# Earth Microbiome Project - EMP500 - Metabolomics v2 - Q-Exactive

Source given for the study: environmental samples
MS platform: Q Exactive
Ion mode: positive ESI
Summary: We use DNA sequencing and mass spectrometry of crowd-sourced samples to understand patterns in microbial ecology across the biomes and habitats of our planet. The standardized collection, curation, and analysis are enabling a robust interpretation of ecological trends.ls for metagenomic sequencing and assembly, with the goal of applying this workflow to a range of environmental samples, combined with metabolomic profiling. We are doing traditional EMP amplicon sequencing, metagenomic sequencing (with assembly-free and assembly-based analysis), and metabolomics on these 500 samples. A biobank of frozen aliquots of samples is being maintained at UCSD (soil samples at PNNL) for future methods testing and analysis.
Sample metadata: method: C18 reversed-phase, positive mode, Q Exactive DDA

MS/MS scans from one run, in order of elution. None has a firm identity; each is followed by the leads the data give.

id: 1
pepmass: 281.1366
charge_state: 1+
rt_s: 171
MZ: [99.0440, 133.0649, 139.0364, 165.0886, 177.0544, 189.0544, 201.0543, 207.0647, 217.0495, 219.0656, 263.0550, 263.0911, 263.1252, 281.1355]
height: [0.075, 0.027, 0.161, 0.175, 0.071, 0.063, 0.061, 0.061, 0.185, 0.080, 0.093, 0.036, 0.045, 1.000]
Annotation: Neutral losses: H2O to 263.1252. By mass alone: 99.0440 C5H7O2+. Formula: undetermined. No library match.

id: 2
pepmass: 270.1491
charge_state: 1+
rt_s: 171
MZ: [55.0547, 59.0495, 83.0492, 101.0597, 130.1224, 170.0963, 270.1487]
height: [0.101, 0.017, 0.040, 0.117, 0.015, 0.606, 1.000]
ann: ["C4H7+", null, "C5H7O+", "C5H9O2+", null, "C12H12N+", "C17H20NO2+ (precursor)"]
Annotation: C17H20NO2+; most likely C17H20NO2 as [M]+. No structure assigned. Confidence 0.79.
Structure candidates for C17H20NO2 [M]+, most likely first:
- O=C(O)CCCC[n+]1ccc(Cc2ccccc2)cc1 (in silico) 9%
- O=C(O)CCCC[n+]1cccc(Cc2ccccc2)c1 (in silico) 8%
- something else 83%

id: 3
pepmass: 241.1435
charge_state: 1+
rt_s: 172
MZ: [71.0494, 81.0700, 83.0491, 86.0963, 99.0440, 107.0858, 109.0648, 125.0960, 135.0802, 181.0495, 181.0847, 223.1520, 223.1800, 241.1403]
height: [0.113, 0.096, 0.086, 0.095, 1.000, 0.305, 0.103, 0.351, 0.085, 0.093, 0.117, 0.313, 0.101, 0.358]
ann: ["C4H7O+", "C6H9+", "C5H7O+", null, "C5H7O2+", "C8H11+", "C7H9O+", "C8H13O+", "C9H11O+", null, null, null, null, null]
Annotation: C13H21O4+; most likely C13H20O4 as [M+H]+. No structure assigned. Confidence 0.82.
Structure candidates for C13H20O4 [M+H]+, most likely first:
- 6,6-dimethylundecane-2,5,7,10-tetrone, CC(=O)CCC(=O)C(C)(C)C(=O)CCC(C)=O (in silico) 9%
- tridecane-2,5,9,12-tetrone, CC(=O)CCC(=O)CCCC(=O)CCC(C)=O 5%
- tridecane-2,5,8,12-tetrone, CC(=O)CCCC(=O)CCC(=O)CCC(C)=O 3%
- something else 83%

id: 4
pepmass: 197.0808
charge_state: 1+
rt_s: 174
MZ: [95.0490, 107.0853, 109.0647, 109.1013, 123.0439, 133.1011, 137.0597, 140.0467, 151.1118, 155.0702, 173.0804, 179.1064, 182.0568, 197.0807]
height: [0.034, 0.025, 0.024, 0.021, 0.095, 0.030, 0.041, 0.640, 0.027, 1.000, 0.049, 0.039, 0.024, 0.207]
ann: [null, null, null, null, "C7H7O2+", null, "C8H9O2+", "C7H8O3+•", null, "C8H11O3+", null, null, null, "C10H13O4+ (precursor)"]
Annotation: Tentatively 3',5'-Dimethoxy-4'-hydroxyacetophenone, COc1cc(C(C)=O)cc(OC)c1O (C10H12O4, [M+H]+). Class: Organooxygen compounds. Confidence 0.55.
Structure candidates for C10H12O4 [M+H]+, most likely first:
- 3',5'-Dimethoxy-4'-hydroxyacetophenone, COc1cc(C(C)=O)cc(OC)c1O 55%
- 1-(3-hydroxy-4,5-dimethoxyphenyl)ethanone, COc1cc(C(C)=O)cc(O)c1OC 3%
- something else 42%

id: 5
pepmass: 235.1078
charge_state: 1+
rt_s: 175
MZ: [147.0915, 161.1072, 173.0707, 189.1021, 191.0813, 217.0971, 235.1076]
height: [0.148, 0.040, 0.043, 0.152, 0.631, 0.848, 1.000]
ann: ["C9H11N2+", "C10H13N2+", "C10H9N2O+", "C11H13N2O+", "C10H11N2O2+", "C12H13N2O2+", "C12H15N2O3+ (precursor)"]
Annotation: Tentatively 4-(2-hydroxyethyl)-6,7-dimethyl-1H-quinoxaline-2,3-dione, Cc1cc2[nH]c(=O)c(=O)n(CCO)c2cc1C (C12H14N2O3, [M+H]+). Confidence 0.56.
Structure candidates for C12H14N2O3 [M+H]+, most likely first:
- 4-(2-hydroxyethyl)-6,7-dimethyl-1H-quinoxaline-2,3-dione, Cc1cc2[nH]c(=O)c(=O)n(CCO)c2cc1C 56%
- something else 44%

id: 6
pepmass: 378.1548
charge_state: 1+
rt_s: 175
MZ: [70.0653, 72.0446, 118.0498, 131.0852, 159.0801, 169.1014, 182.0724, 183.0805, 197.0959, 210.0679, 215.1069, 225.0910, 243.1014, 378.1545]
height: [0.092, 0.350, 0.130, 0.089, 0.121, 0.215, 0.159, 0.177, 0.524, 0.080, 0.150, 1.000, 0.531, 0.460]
ann: ["C4H8N+", "C3H6NO+", "C4H8NO3+", "C10H11+", "C11H11O+", "C13H13+", "C13H10O+•", "C13H11O+", "C14H13O+", null, "C14H15O2+", "C15H13O2+", "C15H15O3+", "C19H24NO7+ (precursor)"]
Annotation: C19H24NO7+; most likely C19H23NO7 as [M+H]+. No structure assigned. Confidence 0.70.

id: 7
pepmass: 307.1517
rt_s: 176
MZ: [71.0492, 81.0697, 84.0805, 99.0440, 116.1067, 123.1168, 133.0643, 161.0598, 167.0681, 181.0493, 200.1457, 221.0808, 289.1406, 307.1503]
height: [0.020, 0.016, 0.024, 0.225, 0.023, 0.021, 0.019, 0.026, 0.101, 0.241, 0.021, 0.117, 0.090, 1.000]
ann: ["C4H7O+", "C6H9+", null, "C5H7O2+", null, "C9H15+", "C9H9O+", "C10H9O2+", "C7H12NaO3+", "C9H9O4+", null, null, "C15H22NaO4+", "C15H24NaO5+ (precursor)"]
Annotation: Ion formula probably C15H24NaO5+. Confidence 0.65.

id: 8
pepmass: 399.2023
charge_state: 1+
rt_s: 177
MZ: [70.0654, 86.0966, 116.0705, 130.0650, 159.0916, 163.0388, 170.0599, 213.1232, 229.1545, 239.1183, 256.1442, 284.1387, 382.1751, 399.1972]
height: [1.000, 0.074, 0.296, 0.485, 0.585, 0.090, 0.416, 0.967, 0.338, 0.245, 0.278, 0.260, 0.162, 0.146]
ann: ["C4H8N+", "C5H12N+", "C5H10NO2+", "C9H8N+", "C10H11N2+", "C9H7O3+", "C11H8NO+", "C10H17N2O3+", "C11H21N2O3+", "C15H15N2O+", "C15H18N3O+", "C16H18N3O2+", "C21H24N3O4+", null]
Annotation: Likely NC(Cc1c[nH]c2ccccc12)C(=O)N1CCCC1C(=O)N1CCCC1C(=O)O or a close isomer (C21H26N4O4, [M+H]+). Class: Polypeptides. Confidence 0.74.
Structure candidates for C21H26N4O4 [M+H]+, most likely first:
- NC(Cc1c[nH]c2ccccc12)C(=O)N1CCCC1C(=O)N1CCCC1C(=O)O 74%
- something else 26%
